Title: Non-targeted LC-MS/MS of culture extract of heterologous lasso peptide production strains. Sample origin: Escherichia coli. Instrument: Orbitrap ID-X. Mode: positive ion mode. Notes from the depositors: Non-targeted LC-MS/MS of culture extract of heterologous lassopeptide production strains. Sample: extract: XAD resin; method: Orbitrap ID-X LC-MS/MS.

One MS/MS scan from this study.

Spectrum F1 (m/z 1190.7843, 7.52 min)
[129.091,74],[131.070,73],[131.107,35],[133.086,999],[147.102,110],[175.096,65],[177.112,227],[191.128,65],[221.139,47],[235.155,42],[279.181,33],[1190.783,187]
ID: By mass alone: 147.102 C7H15O3+, 129.091 C7H13O2+. No confident formula. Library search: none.
